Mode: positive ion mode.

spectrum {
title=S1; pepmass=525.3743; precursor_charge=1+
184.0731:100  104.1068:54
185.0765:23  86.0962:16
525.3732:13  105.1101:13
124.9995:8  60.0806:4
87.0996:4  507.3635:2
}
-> Composition C26H55NO7P+; not identified further. The selected precursor is its M+1 isotope peak. Estimated probability 0.98. Retention 3.4 min. CE 35.

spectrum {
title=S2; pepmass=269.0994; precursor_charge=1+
269.0993:100(C17H17OS+ precursor)  241.0678:41(C15H13OS+ (loss of C2H4))
213.0365:21(C13H9OS+ (loss of C4H8))  104.9918:11
184.0335:7(C12H8S+•)  185.0416:6(C12H9S+ (loss of C5H8O))
137.0051:6(C7H5OS+ (loss of C10H12))  240.0599:5(C15H12OS+•)
91.0537:5(C7H7+ (loss of C10H10OS))  57.0698:4(C4H9+)
}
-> Likely 2,4-Diethyl-thioxanthen-9-one, CCc1cc(CC)c2sc3ccccc3c(=O)c2c1 or a close isomer (C17H16OS, [M+H]+). Estimated probability 0.90. Retention 2.7 min. CE 35.
Chance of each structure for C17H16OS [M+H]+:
- 2,4-Diethyl-thioxanthen-9-one, CCc1cc(CC)c2sc3ccccc3c(=O)c2c1 (0.44)
- other (0.56)

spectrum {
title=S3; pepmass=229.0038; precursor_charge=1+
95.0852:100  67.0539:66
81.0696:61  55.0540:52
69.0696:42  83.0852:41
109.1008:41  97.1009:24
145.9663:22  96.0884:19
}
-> Unknown. Retention 2.5 min. CE 35.

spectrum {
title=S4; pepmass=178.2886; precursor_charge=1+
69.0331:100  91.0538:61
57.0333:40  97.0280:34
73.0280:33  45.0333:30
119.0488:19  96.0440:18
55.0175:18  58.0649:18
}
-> No confident match or formula. Retention 2.9 min. CE 35.

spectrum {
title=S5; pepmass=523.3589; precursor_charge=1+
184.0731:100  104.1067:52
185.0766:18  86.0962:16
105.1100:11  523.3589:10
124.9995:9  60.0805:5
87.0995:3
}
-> Composition C26H53NO7P+; not identified further. Class: Glycerophospholipids. The selected precursor is its M+1 isotope peak. Estimated probability 0.98. Retention 3.2 min. CE 35.

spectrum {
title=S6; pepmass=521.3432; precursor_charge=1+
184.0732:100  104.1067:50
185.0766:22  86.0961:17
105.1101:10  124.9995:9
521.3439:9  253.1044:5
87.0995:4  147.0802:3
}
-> Likely the lipid LPC 18:2 (C26H50NO7P, [M+H]+). The selected precursor is its M+1 isotope peak. Estimated probability 0.83. Retention 2.3 min. CE 35.

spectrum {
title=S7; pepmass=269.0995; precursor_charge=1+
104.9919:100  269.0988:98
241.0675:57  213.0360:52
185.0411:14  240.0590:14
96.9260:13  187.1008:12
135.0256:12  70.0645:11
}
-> Losses from the precursor: C2H4 to 241.0675, C4H8 to 213.0360. Fragments with one fitting formula: 70.0645 C4H8N+. Retention 3.1 min. CE 35.

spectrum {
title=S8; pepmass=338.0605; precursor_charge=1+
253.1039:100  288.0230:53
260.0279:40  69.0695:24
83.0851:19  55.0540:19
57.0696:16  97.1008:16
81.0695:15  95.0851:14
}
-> Composition C16H15ClNO5+; not identified further. The selected precursor is its M+2 isotope peak. Retention 2.5 min. CE 35.

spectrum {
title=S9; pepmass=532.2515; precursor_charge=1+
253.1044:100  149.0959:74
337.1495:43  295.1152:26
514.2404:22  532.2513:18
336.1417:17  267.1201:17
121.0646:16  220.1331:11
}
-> Losses from the precursor: H2O to 514.2404. Fragments with one fitting formula: 149.0959 C10H13O+, 121.0646 C8H9O+. Retention 2.6 min. CE 35.

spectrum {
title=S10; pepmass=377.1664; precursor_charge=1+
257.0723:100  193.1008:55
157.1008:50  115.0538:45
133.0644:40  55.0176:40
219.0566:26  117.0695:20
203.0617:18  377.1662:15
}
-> Best ion formula, uncertain: C24H26O2P+. Retention 2.5 min. CE 35.

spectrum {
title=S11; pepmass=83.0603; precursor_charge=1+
42.0336:100(C2H4N+ (loss of C2H3N))  83.0600:23(C4H7N2+ precursor)
56.0492:6(C3H6N+ (loss of HCN))
}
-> Composition C4H7N2+; not identified further. Estimated probability 0.99. Retention 3.0 min. CE 35.

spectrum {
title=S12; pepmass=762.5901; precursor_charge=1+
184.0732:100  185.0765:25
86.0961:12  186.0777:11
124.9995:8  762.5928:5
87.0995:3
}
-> Likely the lipid PC 34:1 (C42H82NO8P, [M+H]+). The selected precursor is its M+2 isotope peak. Estimated probability 0.85. Retention 3.2 min. CE 35.

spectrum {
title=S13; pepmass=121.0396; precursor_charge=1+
93.0443:100(C5H5N2+ (loss of CO))  121.0391:47(C6H5N2O+ precursor)
66.0335:31(C4H4N+ (loss of C2HNO))  91.0538:12
78.0460:10  95.0487:8
61.0394:6  77.0383:6
79.0539:6  93.0696:5
}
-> Ion C6H5N2O+, likely [M+H]+ of C6H4N2O; structure open. Estimated probability 0.83. Retention 2.7 min. CE 35.

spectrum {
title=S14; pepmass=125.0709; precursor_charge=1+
69.0444:100(C3H5N2+ (loss of C3H4O))  96.0679:58
109.0757:52  57.0696:50(C4H9+ (loss of C2N2O))
110.0834:49  125.0706:38(C6H9N2O+ precursor)
97.0757:34(C5H9N2+ (loss of CO))  95.0601:33(C5H7N2+ (loss of CH2O))
42.0337:28(C2H4N+ (loss of C4H5NO))  81.0444:22(C4H5N2+ (loss of C2H4O))
}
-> Ion C6H9N2O+, likely [M+H]+ of C6H8N2O; structure open. Estimated probability 0.82. The spectrum may be mixed. Retention 2.6 min. CE 35.
Chance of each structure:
- Cn1cnc(CC=O)c1 as [M+H]+ (0.09)
- 1-(1H-imidazol-3-ium-3-yl)propan-2-one, CC(=O)C[n+]1cc[nH]c1 as [M+H]+ (0.07)
- other (0.84)

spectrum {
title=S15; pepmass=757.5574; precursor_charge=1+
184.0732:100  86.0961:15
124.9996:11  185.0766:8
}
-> [M+H]+ of PC 34:3, C42H78NO8P. The selected precursor is its M+1 isotope peak. Estimated probability 0.92. Retention 3.2 min. CE 35.

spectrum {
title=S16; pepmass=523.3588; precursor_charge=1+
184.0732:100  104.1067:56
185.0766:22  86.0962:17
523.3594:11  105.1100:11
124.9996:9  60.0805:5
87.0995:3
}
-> Composition C26H53NO7P+; not identified further. The selected precursor is its M+1 isotope peak. Estimated probability 0.98. Retention 2.5 min. CE 35.

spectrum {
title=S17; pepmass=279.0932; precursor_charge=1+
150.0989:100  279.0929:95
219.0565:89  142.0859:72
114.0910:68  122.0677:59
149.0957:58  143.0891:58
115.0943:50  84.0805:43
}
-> Fragments with one fitting formula: 142.0859 C7H12NO2+, 114.0910 C6H12NO+, 84.0805 C5H10N+. Commonly read as 84.0805 (lysine or pipecolate immonium), though other structures fit. The spectrum may be mixed. Retention 2.7 min. CE 35.

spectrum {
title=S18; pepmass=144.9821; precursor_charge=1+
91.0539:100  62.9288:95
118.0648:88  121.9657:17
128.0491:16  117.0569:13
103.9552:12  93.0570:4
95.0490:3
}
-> Unassigned. The spectrum may be mixed. Retention 2.4 min. CE 35.

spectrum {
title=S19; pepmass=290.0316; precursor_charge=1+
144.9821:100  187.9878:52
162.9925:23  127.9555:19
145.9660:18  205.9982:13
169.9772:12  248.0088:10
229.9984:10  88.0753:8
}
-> Reads as iron adduct ion (FeC9H16NO6+). Estimated probability 0.71. Retention 2.4 min. CE 35.

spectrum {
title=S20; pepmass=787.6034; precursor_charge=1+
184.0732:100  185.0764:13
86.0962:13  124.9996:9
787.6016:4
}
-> Composition C44H85NO8P+; not identified further. The selected precursor is its M+1 isotope peak. Estimated probability 0.95. Retention 3.2 min. CE 35.

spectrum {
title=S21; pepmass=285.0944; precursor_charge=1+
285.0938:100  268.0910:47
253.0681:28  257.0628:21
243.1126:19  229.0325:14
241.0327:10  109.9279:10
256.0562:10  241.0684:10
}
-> Tentative formulas, best first: C17H17O2S+ (31% of fragment height); C11H18NaO7+ (43% of fragment height). Losses from the precursor: C2H4 to 257.0628, CH4O to 253.0681. Retention 2.6 min. CE 35.

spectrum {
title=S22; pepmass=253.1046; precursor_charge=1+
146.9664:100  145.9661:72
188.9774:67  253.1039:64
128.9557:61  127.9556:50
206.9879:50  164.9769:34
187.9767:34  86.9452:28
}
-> Unassigned. The spectrum may be mixed. Retention 2.6 min. CE 35.

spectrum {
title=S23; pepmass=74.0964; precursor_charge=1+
74.0961:100(C4H12N+ precursor)  46.0649:22(C2H8N+ (loss of C2H4))
56.0492:4  57.0334:2
43.0177:1  65.7836:1
70.3149:1  72.3661:1
44.0493:1(C2H6N+ (loss of C2H6))  46.3142:1
}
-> Composition C4H12N+; not identified further. May be an in-source fragment. Estimated probability 1.00. Retention 3.0 min. CE 35.

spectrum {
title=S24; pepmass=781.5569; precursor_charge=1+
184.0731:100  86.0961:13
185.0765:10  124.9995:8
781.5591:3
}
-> [M+H]+ of PC 36:5, C44H78NO8P. The selected precursor is its M+1 isotope peak. Estimated probability 0.93. Retention 3.0 min. CE 35.

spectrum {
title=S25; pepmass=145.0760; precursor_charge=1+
145.0756:100(C9H9N2+ precursor)  62.9288:88
91.0539:82(C7H7+ (loss of C2H2N2))  118.0647:70(C8H8N+ (loss of HCN))
121.9657:22  128.0490:12(C9H6N+ (loss of NH3))
117.0569:8  103.9552:4
93.0569:4  95.0489:3
}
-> Ion C9H9N2+, likely [M+H]+ of C9H8N2; structure open. Estimated probability 0.99. Retention 2.4 min. CE 35.
Chance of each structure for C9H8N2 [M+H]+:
- 3-Aminoquinoline, Nc1cnc2ccccc2c1 (0.25)
- 5-aminoisoquinoline, Nc1cccc2cnccc12 (0.06)
- other (0.69)

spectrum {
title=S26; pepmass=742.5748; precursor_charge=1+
184.0732:100(C5H15NO4P+)  86.0963:11(C5H12N+)
124.9996:7(C2H6O4P+)  742.5732:4(C42H81NO7P+ precursor)
}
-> Likely the lipid PC O-34:3 (C42H80NO7P, [M+H]+). Estimated probability 0.87. Retention 3.0 min. CE 35.

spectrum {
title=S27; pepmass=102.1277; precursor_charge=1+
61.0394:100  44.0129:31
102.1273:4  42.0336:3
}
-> Best ion formula, uncertain: C6H16N+. Much of the strong signal is not assigned to this ion. Retention 2.4 min. CE 35.

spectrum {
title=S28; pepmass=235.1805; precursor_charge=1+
86.0961:100(C5H12N+ (loss of C9H11NO))  58.0649:4
235.1801:2(C14H23N2O+ precursor)
}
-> Ion C14H23N2O+, likely [M+H]+ of C14H22N2O; structure open. Estimated probability 0.99. Retention 2.3 min. CE 35.

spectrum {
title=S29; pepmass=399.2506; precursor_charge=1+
199.0727:100(C6H16O5P+)  57.0696:84(C4H9+)
55.0540:42(C4H7+)  83.0852:38(C6H11+)
299.1619:33  98.9839:24(H4O4P+)
101.0958:19(C6H13O+)  143.0101:15(C2H8O5P+)
124.9995:8(C2H6O4P+)  85.0281:8(C4H5O2+)
}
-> [M+H]+ of C18H39O7P; best candidate, uncertain: Tri(butoxyethyl)phosphate, CCCCOCCOP(=O)(OCCOCCCC)OCCOCCCC. Estimated probability 0.54. Retention 2.5 min. CE 35.
Chance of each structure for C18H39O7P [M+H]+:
- Tri(butoxyethyl)phosphate, CCCCOCCOP(=O)(OCCOCCCC)OCCOCCCC (0.54)
- other (0.46)

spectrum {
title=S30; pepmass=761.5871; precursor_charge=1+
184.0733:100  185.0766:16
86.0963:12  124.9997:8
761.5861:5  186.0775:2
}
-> Likely the lipid PC 34:1 (C42H82NO8P, [M+H]+). The selected precursor is its M+1 isotope peak. Estimated probability 0.87. Retention 3.2 min. CE 35.

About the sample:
Sample origin: Homo sapiens
Acquired on: Thermo Orbitrap Fusion Lumos Tribrid
Sample metadata: method: HILIC positive; material: bone marrow serum; clinical group: leukemia, short-term responder to CD19 CAR T therapy; time: day 28 after CAR T infusion; treatment: CD19 CAR T cell therapy; outcome: Short term responders
Dataset: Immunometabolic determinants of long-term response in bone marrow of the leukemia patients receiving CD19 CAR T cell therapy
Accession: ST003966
